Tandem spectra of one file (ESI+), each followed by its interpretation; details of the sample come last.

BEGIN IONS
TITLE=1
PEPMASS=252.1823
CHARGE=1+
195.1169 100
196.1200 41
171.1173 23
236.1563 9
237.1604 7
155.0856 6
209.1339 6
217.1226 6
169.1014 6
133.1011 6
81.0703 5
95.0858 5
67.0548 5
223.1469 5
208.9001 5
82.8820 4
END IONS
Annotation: Ion formula probably C19H23+. The selected precursor is its M+1 isotope peak. Retention 4.4 min.

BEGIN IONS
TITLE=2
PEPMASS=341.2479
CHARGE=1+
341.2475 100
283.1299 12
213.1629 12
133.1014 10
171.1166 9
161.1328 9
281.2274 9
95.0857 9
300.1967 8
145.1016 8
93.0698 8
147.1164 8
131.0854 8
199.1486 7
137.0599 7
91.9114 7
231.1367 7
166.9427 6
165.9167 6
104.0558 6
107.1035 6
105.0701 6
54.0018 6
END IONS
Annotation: Ion formula probably C23H33O2+. Retention 4.6 min.
Candidates for C23H32O2 [M+H]+, with the chance of each: CC=C1CCC2C(=C1C)CC1C2CC=C2CC(OC(C)=O)CCC21C 29%; C=C1CC2(C)CCC3C(CC=C4CC(OC(C)=O)CCC43C)C2C1=C 15%; C#CC1(OC(C)=O)CCC2C3CCC4CC=CCC4(C)C3CCC21C 12%; none of these 44%
Annotated peaks: m/z 93.0698 C7H9+; m/z 95.0857 C7H11+; m/z 105.0701 C8H9+; m/z 131.0854 C10H11+; m/z 133.1014 C10H13+; m/z 137.0599 C8H9O2+; m/z 145.1016 C11H13+; m/z 147.1164 C11H15+; m/z 161.1328 C12H17+; m/z 171.1166 C13H15+; m/z 199.1486 C15H19+; m/z 281.2274 C21H29+ loss of C2H4O2; m/z 341.2475 C23H33O2+ (precursor)

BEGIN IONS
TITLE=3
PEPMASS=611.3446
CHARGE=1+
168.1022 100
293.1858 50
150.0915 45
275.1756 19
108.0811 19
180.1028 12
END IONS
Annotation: Ion formula probably C33H47N4O7+. Class: Tetrapyrroles and derivatives. Retention 4.5 min.
Annotated peaks: m/z 108.0811 C7H10N+; m/z 150.0915 C9H12NO+; m/z 168.1022 C9H14NO2+; m/z 180.1028 C10H14NO2+; m/z 275.1756 C16H23N2O2+; m/z 293.1858 C16H25N2O3+

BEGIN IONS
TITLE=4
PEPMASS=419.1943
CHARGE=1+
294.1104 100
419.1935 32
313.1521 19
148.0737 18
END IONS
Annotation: C23H28N2NaO4+; most likely C23H28N2O4 as [M+Na]+. No structure assigned. Retention 4.5 min.
Annotated peaks: m/z 148.0737 C7H11NNaO+; m/z 294.1104 C16H17NNaO3+; m/z 313.1521 C16H22N2NaO3+; m/z 419.1935 C23H28N2NaO4+ (precursor)

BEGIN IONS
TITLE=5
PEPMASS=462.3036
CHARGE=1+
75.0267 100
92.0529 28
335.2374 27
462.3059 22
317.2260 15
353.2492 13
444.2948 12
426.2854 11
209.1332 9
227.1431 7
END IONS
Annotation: Ion formula probably C27H44NO3S+. Retention 4.6 min.
Annotated peaks: m/z 75.0267 C3H7S+; m/z 92.0529 C3H10NS+; m/z 209.1332 C16H17+; m/z 227.1431 C16H19O+; m/z 317.2260 C24H29+; m/z 335.2374 C24H31O+; m/z 353.2492 C24H33O2+; m/z 444.2948 C27H42NO2S+ loss of H2O; m/z 462.3059 C27H44NO3S+ (precursor)

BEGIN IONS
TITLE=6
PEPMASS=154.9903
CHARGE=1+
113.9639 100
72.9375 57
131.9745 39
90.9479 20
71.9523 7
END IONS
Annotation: Likely inorganic or metal-containing ion. Retention 4.5 min.

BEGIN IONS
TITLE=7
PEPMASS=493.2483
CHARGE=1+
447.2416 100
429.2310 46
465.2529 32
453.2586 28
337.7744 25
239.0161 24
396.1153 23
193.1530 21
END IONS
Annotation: Neutral losses: CO to 465.2529. Ranked ion formulas (unconfirmed): C24H37N4O5S+ (score 0.21, explains 58%). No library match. Retention 4.5 min.

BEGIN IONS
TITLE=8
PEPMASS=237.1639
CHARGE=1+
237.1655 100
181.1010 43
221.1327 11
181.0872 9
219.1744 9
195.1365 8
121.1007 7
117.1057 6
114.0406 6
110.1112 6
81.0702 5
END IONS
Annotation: Ion formula probably C18H21+. Retention 4.6 min.
Annotated peaks: m/z 81.0702 C6H9+; m/z 121.1007 C9H13+; m/z 181.1010 C14H13+ loss of C4H8; m/z 221.1327 C17H17+ loss of CH4; m/z 237.1655 C18H21+ (precursor)

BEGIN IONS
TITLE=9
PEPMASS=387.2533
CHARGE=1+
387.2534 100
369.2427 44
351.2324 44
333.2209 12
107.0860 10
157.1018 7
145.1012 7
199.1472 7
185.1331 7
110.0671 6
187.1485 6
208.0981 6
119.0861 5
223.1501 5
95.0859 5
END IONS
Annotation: Tentatively Bufalin, CC12CCC(O)CC1CCC1C2CCC2(C)C(c3ccc(=O)oc3)CCC12O or a related isomer (C24H34O4, [M+H]+). Class: Steroids and steroid derivatives. Retention 4.5 min.
Candidates, with the chance of each: Bufalin, CC12CCC(O)CC1CCC1C2CCC2(C)C(c3ccc(=O)oc3)CCC12O as [M+H]+ 36%; 12alpha-hydroxy-3-oxochola-4,6-dien-24-oate, CC(CCC(=O)O)C1CCC2C3C=CC4=CC(=O)CCC4(C)C3CC(O)C12C as [M+H]+ 14%; 3alpha,12alpha-Dihydroxy-6-oxo-5beta-chol-7-en-24-oic Acid, CC(CCC(=O)O)C1CCC2C3=CC(=O)C4CC(O)CCC4(C)C3CC(O)C21C as [M+H-H2O]+ 10%; none of these 40%
Annotated peaks: m/z 95.0859 C7H11+; m/z 107.0860 C8H11+; m/z 119.0861 C9H11+; m/z 145.1012 C11H13+; m/z 157.1018 C12H13+; m/z 185.1331 C14H17+; m/z 187.1485 C14H19+; m/z 333.2209 C24H29O+ loss of 3 H2O; m/z 351.2324 C24H31O2+ loss of 2 H2O; m/z 369.2427 C24H33O3+ loss of H2O; m/z 387.2534 C24H35O4+ (precursor)

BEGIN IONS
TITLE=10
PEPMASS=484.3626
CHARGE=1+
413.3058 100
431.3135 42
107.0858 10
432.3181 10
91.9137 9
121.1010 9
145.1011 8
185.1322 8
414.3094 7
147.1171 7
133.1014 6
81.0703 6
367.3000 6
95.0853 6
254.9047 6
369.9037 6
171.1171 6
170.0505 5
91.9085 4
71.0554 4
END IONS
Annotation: C27H50NO6+; most likely C27H46O6 as [M+NH4]+. No structure assigned. Class: Steroids and steroid derivatives. Retention 4.5 min.
Candidates for C27H46O6 [M+NH4]+, with the chance of each: CC(CCC(O)C(C)C(=O)O)C1CCC2C3C(O)CC4CC(O)CCC4(C)C3CC(O)C12C 17%; CC(CCCC(C)(O)C(=O)O)C1CCC2C3C(O)CC4CC(O)CCC4(C)C3CC(O)C12C 9%; CC(CCCC(C)C1CCC2C3C(O)CC4CC(O)C(O)CC4(C)C3CC(O)C12C)C(=O)O 5%; CC(CC(O)CC(C)C1CCC2C3C(O)CC4CC(O)CCC4(C)C3CC(O)C12C)C(=O)O 4%; CC(CCC(O)C(C)C(=O)O)C1C(O)CC2C3C(O)CC4CC(O)CCC4(C)C3CCC21C 3%; none of these 62%
Annotated peaks: m/z 81.0703 C6H9+; m/z 95.0853 C7H11+; m/z 107.0858 C8H11+; m/z 121.1010 C9H13+; m/z 133.1014 C10H13+; m/z 145.1011 C11H13+; m/z 147.1171 C11H15+; m/z 171.1171 C13H15+; m/z 185.1322 C14H17+; m/z 367.3000 C26H39O+; m/z 413.3058 C27H41O3+ loss of H9NO3

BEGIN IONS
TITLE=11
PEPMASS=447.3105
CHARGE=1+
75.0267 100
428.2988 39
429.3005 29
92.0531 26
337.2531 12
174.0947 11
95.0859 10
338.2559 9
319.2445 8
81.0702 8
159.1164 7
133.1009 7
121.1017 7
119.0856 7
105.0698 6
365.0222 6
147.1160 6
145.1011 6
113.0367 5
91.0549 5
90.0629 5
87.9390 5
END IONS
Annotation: Composition C27H43O5+; not identified further. This scan alone may not settle the call. Much of the strong signal is not assigned to this ion. Retention 4.5 min.

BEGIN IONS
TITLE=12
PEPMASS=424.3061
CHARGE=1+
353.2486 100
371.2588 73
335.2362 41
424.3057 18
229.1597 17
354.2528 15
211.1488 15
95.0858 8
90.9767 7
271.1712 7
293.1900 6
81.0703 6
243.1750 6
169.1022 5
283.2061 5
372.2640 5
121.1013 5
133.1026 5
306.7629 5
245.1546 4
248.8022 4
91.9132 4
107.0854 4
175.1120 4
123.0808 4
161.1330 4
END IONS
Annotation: Likely 3-Dehydrocholic acid, CC(CCC(=O)O)C1CCC2C3C(O)CC4CC(=O)CCC4(C)C3CC(O)C12C or a close isomer (C24H38O5, [M+NH4]+). Retention 4.6 min.
Candidates for C24H38O5 [M+NH4]+, with the chance of each: 3-Dehydrocholic acid, CC(CCC(=O)O)C1CCC2C3C(O)CC4CC(=O)CCC4(C)C3CC(O)C12C 37%; none of these 63%
Annotated peaks: m/z 81.0703 C6H9+; m/z 95.0858 C7H11+; m/z 107.0854 C8H11+; m/z 121.1013 C9H13+; m/z 123.0808 C8H11O+; m/z 161.1330 C12H17+; m/z 169.1022 C13H13+; m/z 175.1120 C12H15O+; m/z 211.1488 C16H19+; m/z 229.1597 C16H21O+; m/z 293.1900 C21H25O+; m/z 335.2362 C24H31O+ loss of H11NO4; m/z 353.2486 C24H33O2+ loss of H9NO3; m/z 371.2588 C24H35O3+ loss of 2 H2O + NH3; m/z 424.3057 C24H42NO5+ (precursor)

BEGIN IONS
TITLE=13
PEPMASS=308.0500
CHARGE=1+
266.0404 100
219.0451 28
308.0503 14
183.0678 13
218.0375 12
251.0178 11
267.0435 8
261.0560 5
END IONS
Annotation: Neutral losses: C2H2O to 266.0404. Ranked ion formulas (unconfirmed): C15H15ClNO2S+ (score 0.26, explains 82%). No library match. Retention 4.5 min.

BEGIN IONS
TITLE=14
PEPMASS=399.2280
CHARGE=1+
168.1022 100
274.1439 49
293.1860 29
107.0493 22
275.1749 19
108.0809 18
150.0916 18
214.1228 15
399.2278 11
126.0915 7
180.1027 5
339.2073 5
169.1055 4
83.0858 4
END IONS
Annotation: C23H31N2O4+; most likely C23H30N2O4 as [M+H]+. No structure assigned. Retention 4.6 min.
Annotated peaks: m/z 83.0858 C6H11+; m/z 107.0493 C7H7O+; m/z 108.0809 C7H10N+; m/z 126.0915 C7H12NO+; m/z 150.0916 C9H12NO+; m/z 168.1022 C9H14NO2+; m/z 180.1027 C10H14NO2+; m/z 214.1228 C14H16NO+; m/z 274.1439 C16H20NO3+; m/z 275.1749 C16H23N2O2+; m/z 293.1860 C16H25N2O3+; m/z 339.2073 C21H27N2O2+ loss of C2H4O2; m/z 399.2278 C23H31N2O4+ (precursor)

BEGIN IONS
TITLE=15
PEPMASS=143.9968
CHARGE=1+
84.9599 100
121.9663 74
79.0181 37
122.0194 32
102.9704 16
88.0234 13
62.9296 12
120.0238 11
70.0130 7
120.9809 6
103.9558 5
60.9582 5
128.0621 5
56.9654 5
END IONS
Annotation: Likely inorganic or metal-containing ion. This scan alone may not settle the call. Retention 4.7 min.

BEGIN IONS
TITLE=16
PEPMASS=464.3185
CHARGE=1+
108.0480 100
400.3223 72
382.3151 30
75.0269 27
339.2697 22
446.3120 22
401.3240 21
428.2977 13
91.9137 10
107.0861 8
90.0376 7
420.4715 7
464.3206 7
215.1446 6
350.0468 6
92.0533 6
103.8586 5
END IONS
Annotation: Ion formula probably C27H46NO3S+. Retention 4.4 min.
Candidates for C27H47NO4S [M+H-H2O]+, with the chance of each: CC(CCC(=O)NCCS(C)=O)C1CCC2C3C(O)CC4CC(O)CCC4(C)C3CCC12C 17%; CC(CCC(=O)NCCS(C)=O)C1CCC2C3CC(O)C4CC(O)CCC4(C)C3CCC12C (in silico) 12%; none of these 71%
Annotated peaks: m/z 75.0269 C3H7S+; m/z 90.0376 C3H8NS+; m/z 92.0533 C3H10NS+; m/z 107.0861 C8H11+; m/z 108.0480 C3H10NOS+; m/z 339.2697 C24H35O+; m/z 382.3151 C23H44NOS+ loss of C4H2O2; m/z 400.3223 C26H42NO2+ loss of CH4OS; m/z 428.2977 C27H42NOS+ loss of 2 H2O; m/z 464.3206 C27H46NO3S+ (precursor)

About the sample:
Species: Rattus norvegicus
Mass spectrometer: Q Exactive
Preparation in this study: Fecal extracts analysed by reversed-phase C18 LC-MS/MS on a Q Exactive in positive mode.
Setting: normal light-dark cycle
Treatment: control diet
Material: feces
Study: ONR Primary - Rat - fecal
